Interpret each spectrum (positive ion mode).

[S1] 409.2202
mass: 95.0852 h: 179 ann: C7H11+
mass: 109.1022 h: 192 ann: C8H13+
mass: 121.1009 h: 307
mass: 123.0422 h: 215
mass: 123.0810 h: 964
mass: 124.0872 h: 1000
mass: 135.1166 h: 187 ann: C10H15+
mass: 137.0964 h: 328
mass: 139.0746 h: 185
mass: 179.0679 h: 270
mass: 179.1066 h: 279
mass: 181.0854 h: 241
mass: 195.0989 h: 219
mass: 237.1105 h: 486
mass: 349.2014 h: 237
mass: 407.2065 h: 208
mass: 407.2381 h: 222
mass: 409.2222 h: 299 ann: C20H34NaO7+ (precursor)
What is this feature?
Ion formula probably C20H34NaO7+. The call may need more than this one scan. Retention 11.0 min.

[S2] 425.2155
mass: 95.0855 h: 249 ann: C7H11+
mass: 97.0644 h: 182 ann: C6H9O+
mass: 109.1016 h: 195 ann: C8H13+
mass: 121.1000 h: 182
mass: 123.0409 h: 311
mass: 123.0807 h: 716
mass: 124.0870 h: 1000
mass: 137.0959 h: 294
mass: 139.0745 h: 186
mass: 177.0890 h: 181
mass: 179.0658 h: 227
mass: 181.0829 h: 181
mass: 195.0990 h: 191
mass: 209.0792 h: 198
mass: 235.1303 h: 200
mass: 237.1096 h: 553
mass: 295.1511 h: 244
mass: 423.2338 h: 168
Best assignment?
Ion formula probably C20H34NaO8+. The call may need more than this one scan. Retention 11.0 min.

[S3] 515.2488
mass: 97.0655 h: 901 ann: C6H9O+
mass: 109.0644 h: 380 ann: C7H9O+
mass: 111.0801 h: 331 ann: C7H11O+
mass: 113.0597 h: 336 ann: C6H9O2+
mass: 123.0413 h: 522
mass: 123.0801 h: 1000
mass: 124.0867 h: 799 ann: C6H10N3+
mass: 137.0591 h: 330
mass: 137.0955 h: 455
mass: 139.0745 h: 339 ann: C8H11O2+
mass: 153.0916 h: 292 ann: C9H13O2+
mass: 169.0848 h: 275
mass: 179.1065 h: 277
mass: 181.0841 h: 366
mass: 195.1004 h: 379
mass: 197.0773 h: 323
mass: 237.1098 h: 316
mass: 255.1202 h: 402
What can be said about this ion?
Ion formula probably C21H35N6O9+. The call may need more than this one scan. Retention 10.8 min.

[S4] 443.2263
mass: 95.0858 h: 167 ann: C7H11+
mass: 97.0651 h: 300 ann: C6H9O+
mass: 109.1012 h: 215 ann: C8H13+
mass: 111.0798 h: 162 ann: C7H11O+
mass: 113.0596 h: 172 ann: C6H9O2+
mass: 123.0413 h: 389
mass: 123.0812 h: 1000
mass: 124.0873 h: 713
mass: 137.0571 h: 176
mass: 137.0964 h: 242
mass: 139.0753 h: 173 ann: C8H11O2+
mass: 169.0857 h: 206 ann: C9H13O3+
mass: 179.1077 h: 203
mass: 195.1004 h: 167
mass: 197.0778 h: 190
mass: 237.1107 h: 277
mass: 255.1201 h: 275
mass: 295.1521 h: 171
Annotation?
Ion formula probably C20H36NaO9+. This scan alone may not settle the call. Retention 10.8 min.

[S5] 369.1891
mass: 97.0652 h: 223 ann: C6H9O+
mass: 99.0440 h: 189 ann: C5H7O2+
mass: 107.0846 h: 289
mass: 109.0644 h: 223 ann: C7H9O+
mass: 109.1010 h: 276 ann: C8H13+
mass: 123.0809 h: 1000
mass: 124.0862 h: 433
mass: 125.0943 h: 194 ann: C6H14NaO+
mass: 135.1161 h: 182
mass: 137.0967 h: 361
mass: 139.0764 h: 185 ann: C8H11O2+
mass: 139.1125 h: 272 ann: C9H15O+
mass: 179.0688 h: 421
mass: 179.1080 h: 205
mass: 181.0835 h: 216
mass: 209.0799 h: 230
mass: 237.1094 h: 609
mass: 369.1870 h: 287 ann: C17H30NaO7+ (precursor)
What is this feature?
Ion formula probably C17H30NaO7+. This scan alone may not settle the call. Retention 11.1 min.

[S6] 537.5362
mass: 281.2958 h: 165 ann: C18H37N2+
mass: 282.2799 h: 1000 ann: C18H36NO+
mass: 283.2829 h: 196
mass: 299.3067 h: 196 ann: C18H39N2O+
mass: 300.3099 h: 43
Annotation?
Tentatively N-[2-(hexadecanoylamino)ethyl]hexadecanamide, CCCCCCCCCCCCCCCC(=O)NCCNC(=O)CCCCCCCCCCCCCCC or a related isomer (C34H68N2O2, [M+H]+). Likely class: Fatty Acyls. Retention 11.5 min.
Structure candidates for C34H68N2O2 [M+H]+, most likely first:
N-[2-(hexadecanoylamino)ethyl]hexadecanamide, CCCCCCCCCCCCCCCC(=O)NCCNC(=O)CCCCCCCCCCCCCCC 68%
none of these 32%

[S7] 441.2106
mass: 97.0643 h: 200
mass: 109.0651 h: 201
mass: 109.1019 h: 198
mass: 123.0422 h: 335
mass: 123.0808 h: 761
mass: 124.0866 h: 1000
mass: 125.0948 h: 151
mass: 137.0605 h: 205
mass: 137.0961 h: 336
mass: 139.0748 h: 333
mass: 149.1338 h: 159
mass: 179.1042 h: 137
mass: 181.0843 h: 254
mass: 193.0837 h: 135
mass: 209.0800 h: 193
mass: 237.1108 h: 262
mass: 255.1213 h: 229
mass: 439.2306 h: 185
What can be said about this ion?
Small ions: 149.1338 C11H17+, 109.1019 C8H13+. Tentative formulas, best first: C20H34NaO9+ 0.12. Retention 11.2 min.

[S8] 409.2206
mass: 95.0852 h: 134 ann: C7H11+
mass: 97.0658 h: 176 ann: C6H9O+
mass: 111.0803 h: 147 ann: C7H11O+
mass: 119.0862 h: 136 ann: C9H11+
mass: 121.1014 h: 153
mass: 123.0807 h: 770
mass: 123.1166 h: 210
mass: 124.0869 h: 1000
mass: 137.0960 h: 367
mass: 139.0744 h: 162
mass: 151.1487 h: 154 ann: C11H19+
mass: 179.0668 h: 260
mass: 179.1059 h: 240
mass: 183.0617 h: 138
mass: 223.0941 h: 227 ann: C10H16NaO4+
mass: 237.1118 h: 225
mass: 277.1402 h: 150 ann: C14H22NaO4+
mass: 407.2137 h: 255
Best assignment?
Ion formula probably C20H34NaO7+. The call may need more than this one scan. Retention 10.9 min.

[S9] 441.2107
mass: 95.0855 h: 225 ann: C7H11+
mass: 109.1016 h: 271 ann: C8H13+
mass: 123.0424 h: 490
mass: 123.0803 h: 787
mass: 123.1174 h: 230
mass: 124.0866 h: 1000
mass: 137.0583 h: 251
mass: 137.0960 h: 270
mass: 139.0754 h: 316 ann: C8H11O2+
mass: 169.0862 h: 281 ann: C9H13O3+
mass: 179.0669 h: 236
mass: 179.1079 h: 265
mass: 181.0858 h: 244
mass: 195.1008 h: 256
mass: 237.1093 h: 418
mass: 251.1246 h: 255
mass: 255.1208 h: 320
mass: 439.2306 h: 223
Annotation?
Ion formula probably C20H34NaO9+. This scan alone may not settle the call. Retention 10.6 min.

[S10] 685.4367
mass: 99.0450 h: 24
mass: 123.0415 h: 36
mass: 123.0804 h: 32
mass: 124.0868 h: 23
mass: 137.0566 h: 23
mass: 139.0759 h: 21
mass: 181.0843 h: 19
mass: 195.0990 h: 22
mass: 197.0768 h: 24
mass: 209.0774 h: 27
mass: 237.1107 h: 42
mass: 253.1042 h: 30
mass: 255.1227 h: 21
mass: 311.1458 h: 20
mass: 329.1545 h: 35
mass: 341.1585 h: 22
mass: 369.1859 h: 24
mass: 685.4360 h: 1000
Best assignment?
Ion formula probably C42H63NaO4P+. Another ion of the same compound would help confirm this. Retention 11.2 min.

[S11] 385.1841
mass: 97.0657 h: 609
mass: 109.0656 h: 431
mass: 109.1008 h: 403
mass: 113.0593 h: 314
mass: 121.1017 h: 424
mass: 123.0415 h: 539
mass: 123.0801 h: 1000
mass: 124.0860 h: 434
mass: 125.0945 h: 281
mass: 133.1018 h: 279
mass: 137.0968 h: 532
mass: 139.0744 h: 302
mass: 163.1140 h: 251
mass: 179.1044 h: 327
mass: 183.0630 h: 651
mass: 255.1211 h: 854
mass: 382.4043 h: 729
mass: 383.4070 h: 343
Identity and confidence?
Small ions: 133.1018 C10H13+. Retention 11.1 min.

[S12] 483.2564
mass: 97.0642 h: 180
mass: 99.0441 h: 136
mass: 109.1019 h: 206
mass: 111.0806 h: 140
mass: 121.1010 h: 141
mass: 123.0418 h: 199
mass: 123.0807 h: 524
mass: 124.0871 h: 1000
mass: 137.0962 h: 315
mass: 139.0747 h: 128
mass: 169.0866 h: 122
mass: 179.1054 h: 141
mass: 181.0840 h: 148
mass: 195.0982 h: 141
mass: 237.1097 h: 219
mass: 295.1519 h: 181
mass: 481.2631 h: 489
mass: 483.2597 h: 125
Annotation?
Small ions: 109.1019 C8H13+. Retention 10.7 min.

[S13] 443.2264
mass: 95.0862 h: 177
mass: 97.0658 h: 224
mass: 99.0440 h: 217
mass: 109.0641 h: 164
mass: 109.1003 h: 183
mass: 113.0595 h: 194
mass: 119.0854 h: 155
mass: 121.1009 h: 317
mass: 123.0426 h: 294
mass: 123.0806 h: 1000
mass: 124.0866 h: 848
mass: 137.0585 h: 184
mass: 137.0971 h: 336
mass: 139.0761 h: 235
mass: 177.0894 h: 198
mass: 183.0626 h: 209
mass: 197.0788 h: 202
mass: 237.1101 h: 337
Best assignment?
Small ions: 95.0862 C7H11+. Tentative formulas, best first: C22H35O9+ 0.44; C20H36NaO9+ 0.11. Retention 11.0 min.

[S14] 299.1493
mass: 95.0849 h: 288 ann: C7H11+
mass: 97.0654 h: 414 ann: C6H9O+
mass: 107.0853 h: 318 ann: C8H11+
mass: 109.0643 h: 398 ann: C7H9O+
mass: 109.1011 h: 428 ann: C8H13+
mass: 111.0435 h: 655 ann: C6H7O2+
mass: 111.0780 h: 395
mass: 112.0507 h: 246
mass: 113.0602 h: 460 ann: C6H9O2+
mass: 119.0856 h: 380 ann: C9H11+
mass: 121.1006 h: 428
mass: 123.0803 h: 1000
mass: 125.0580 h: 291 ann: C7H9O2+
mass: 137.0969 h: 658
mass: 149.0963 h: 264 ann: C10H13O+
mass: 159.1150 h: 254
mass: 179.1063 h: 255
mass: 193.1205 h: 281 ann: C12H17O2+
Identity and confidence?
Ion formula probably C15H23O6+. Retention 10.8 min.

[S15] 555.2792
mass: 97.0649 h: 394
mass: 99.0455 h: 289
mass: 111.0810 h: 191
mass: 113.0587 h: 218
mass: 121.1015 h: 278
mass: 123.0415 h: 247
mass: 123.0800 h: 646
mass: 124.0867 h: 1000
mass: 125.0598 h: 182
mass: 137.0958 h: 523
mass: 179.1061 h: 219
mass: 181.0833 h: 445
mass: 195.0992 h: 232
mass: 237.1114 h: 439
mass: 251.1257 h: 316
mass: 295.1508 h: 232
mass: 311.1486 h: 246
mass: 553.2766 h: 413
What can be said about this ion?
Small ions: 99.0455 C5H7O2+. Retention 11.4 min.

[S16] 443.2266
mass: 97.0651 h: 407 ann: C6H9O+
mass: 99.0449 h: 209 ann: C5H7O2+
mass: 109.0647 h: 212 ann: C7H9O+
mass: 109.1010 h: 249 ann: C8H13+
mass: 123.0417 h: 422
mass: 123.0801 h: 942
mass: 124.0863 h: 1000
mass: 125.0926 h: 236
mass: 137.0957 h: 367
mass: 139.0765 h: 276 ann: C8H11O2+
mass: 169.0865 h: 220 ann: C9H13O3+
mass: 179.0701 h: 214
mass: 179.1071 h: 296
mass: 181.0844 h: 317
mass: 183.0628 h: 208
mass: 197.0782 h: 208
mass: 237.1108 h: 231
mass: 255.1196 h: 272
Annotation?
Ion formula probably C22H35O9+. The call may need more than this one scan. Retention 10.8 min.

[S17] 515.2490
mass: 97.0656 h: 542 ann: C6H9O+
mass: 121.1010 h: 329
mass: 123.0416 h: 694
mass: 123.0808 h: 1000
mass: 124.0866 h: 948 ann: C6H10N3+
mass: 137.0577 h: 516
mass: 137.0967 h: 559
mass: 139.0756 h: 306 ann: C8H11O2+
mass: 153.0912 h: 355 ann: C9H13O2+
mass: 179.1064 h: 610
mass: 181.0847 h: 429
mass: 195.0996 h: 336
mass: 197.0785 h: 557
mass: 209.0791 h: 306
mass: 223.0950 h: 271
mass: 237.1116 h: 384
mass: 255.1210 h: 373
mass: 267.1199 h: 297
Best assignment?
Ion formula probably C21H35N6O9+. The call may need more than this one scan. Retention 10.7 min.

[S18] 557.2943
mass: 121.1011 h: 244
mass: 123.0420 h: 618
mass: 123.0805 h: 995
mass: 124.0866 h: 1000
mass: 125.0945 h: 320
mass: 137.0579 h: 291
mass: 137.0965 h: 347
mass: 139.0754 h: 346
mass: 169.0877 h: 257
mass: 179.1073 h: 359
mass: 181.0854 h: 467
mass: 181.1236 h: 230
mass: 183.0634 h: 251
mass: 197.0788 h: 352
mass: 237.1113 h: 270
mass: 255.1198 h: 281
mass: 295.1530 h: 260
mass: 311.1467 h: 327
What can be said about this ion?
Tentative formulas, best first: C26H46NaO11+ 0.13. Retention 11.1 min.

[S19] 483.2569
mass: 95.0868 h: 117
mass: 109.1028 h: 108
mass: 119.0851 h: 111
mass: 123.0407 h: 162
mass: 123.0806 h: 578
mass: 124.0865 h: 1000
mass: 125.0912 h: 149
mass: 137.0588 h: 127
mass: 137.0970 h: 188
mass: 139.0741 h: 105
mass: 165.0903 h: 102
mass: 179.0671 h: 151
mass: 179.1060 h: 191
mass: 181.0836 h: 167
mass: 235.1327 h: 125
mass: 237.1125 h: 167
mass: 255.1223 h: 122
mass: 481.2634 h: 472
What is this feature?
Small ions: 109.1028 C8H13+, 95.0868 C7H11+. Retention 11.3 min.

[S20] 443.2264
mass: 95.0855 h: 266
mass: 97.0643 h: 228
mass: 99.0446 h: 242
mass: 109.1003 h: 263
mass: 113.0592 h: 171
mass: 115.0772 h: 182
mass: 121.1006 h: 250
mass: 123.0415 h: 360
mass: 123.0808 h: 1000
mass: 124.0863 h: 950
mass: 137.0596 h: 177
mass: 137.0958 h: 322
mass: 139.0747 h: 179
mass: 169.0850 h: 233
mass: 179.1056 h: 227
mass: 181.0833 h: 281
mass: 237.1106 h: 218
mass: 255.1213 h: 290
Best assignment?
Tentative formulas, best first: C20H36NaO9+ 0.10. Retention 11.1 min.

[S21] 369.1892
mass: 95.0869 h: 234 ann: C7H11+
mass: 97.0648 h: 204 ann: C6H9O+
mass: 109.1012 h: 343 ann: C8H13+
mass: 119.0866 h: 252 ann: C9H11+
mass: 121.1017 h: 199
mass: 123.0437 h: 250
mass: 123.0807 h: 1000
mass: 123.1170 h: 225
mass: 124.0865 h: 409
mass: 135.0806 h: 169 ann: C9H11O+
mass: 137.0954 h: 520
mass: 159.1178 h: 190 ann: C12H15+
mass: 179.0671 h: 274
mass: 183.0629 h: 317
mass: 195.1018 h: 185
mass: 209.0806 h: 180
mass: 237.1104 h: 467
mass: 369.1868 h: 169 ann: C17H30NaO7+ (precursor)
What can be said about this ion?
C17H30NaO7+; most likely C17H30O7 as [M+Na]+. No structure assigned. This scan alone may not settle the call. Retention 11.2 min.

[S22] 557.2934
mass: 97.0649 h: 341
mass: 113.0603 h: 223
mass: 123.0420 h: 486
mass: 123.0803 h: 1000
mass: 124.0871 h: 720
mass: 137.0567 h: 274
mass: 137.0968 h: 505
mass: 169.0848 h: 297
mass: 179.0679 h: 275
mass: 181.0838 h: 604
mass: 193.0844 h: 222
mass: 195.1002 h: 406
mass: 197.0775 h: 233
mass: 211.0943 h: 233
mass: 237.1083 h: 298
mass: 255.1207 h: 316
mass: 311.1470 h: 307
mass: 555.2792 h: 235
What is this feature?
Tentative formulas, best first: C26H46NaO11+ 0.13. Retention 10.8 min.

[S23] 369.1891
mass: 97.0652 h: 240 ann: C6H9O+
mass: 107.0856 h: 192 ann: C8H11+
mass: 109.1021 h: 154 ann: C8H13+
mass: 111.0807 h: 160 ann: C7H11O+
mass: 121.0996 h: 210
mass: 123.0414 h: 270
mass: 123.0805 h: 1000
mass: 124.0864 h: 335
mass: 137.0576 h: 206
mass: 137.0959 h: 300
mass: 179.0667 h: 257
mass: 179.1069 h: 160
mass: 181.0842 h: 199
mass: 183.0632 h: 247
mass: 209.0781 h: 156
mass: 237.1100 h: 442
mass: 255.1213 h: 153
mass: 369.1894 h: 193 ann: C19H29O7+ (precursor)
Best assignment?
Ion formula probably C19H29O7+. The call may need more than this one scan. Retention 11.0 min.

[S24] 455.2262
mass: 95.0860 h: 231 ann: C7H11+
mass: 97.0656 h: 294 ann: C6H9O+
mass: 109.1013 h: 406 ann: C8H13+
mass: 111.0808 h: 230 ann: C7H11O+
mass: 121.1006 h: 280
mass: 123.0424 h: 387
mass: 123.0806 h: 691
mass: 123.1170 h: 259
mass: 124.0863 h: 1000
mass: 137.0957 h: 216
mass: 151.1473 h: 241
mass: 169.0877 h: 265 ann: C9H13O3+
mass: 179.0666 h: 223
mass: 179.1061 h: 268
mass: 181.0846 h: 237
mass: 209.0790 h: 244
mass: 237.1093 h: 291
mass: 267.1216 h: 227
What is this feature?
C21H36NaO9+; most likely C21H36O9 as [M+Na]+. No structure assigned. This scan alone may not settle the call. Retention 10.6 min.

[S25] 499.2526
mass: 97.0646 h: 182 ann: C6H9O+
mass: 99.0434 h: 267 ann: C5H7O2+
mass: 109.0656 h: 212 ann: C7H9O+
mass: 123.0421 h: 349
mass: 123.0807 h: 850
mass: 124.0865 h: 1000
mass: 135.0783 h: 182 ann: C7H12NaO+
mass: 137.0957 h: 359
mass: 139.0753 h: 300 ann: C8H11O2+
mass: 177.0905 h: 193
mass: 179.0707 h: 209
mass: 179.1056 h: 288
mass: 181.0835 h: 479
mass: 195.1008 h: 283
mass: 223.0934 h: 198 ann: C10H16NaO4+
mass: 237.1109 h: 358
mass: 295.1528 h: 192
mass: 499.2501 h: 188 ann: C23H40NaO10+ (precursor)
Annotation?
Ion formula probably C23H40NaO10+. Retention 11.0 min.

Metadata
Acquired on: maXis
Sample metadata: method: C18 RP-UHPLC, positive ESI, Bruker maXis Impact HD; run type: blank
Title: feeding study
Repository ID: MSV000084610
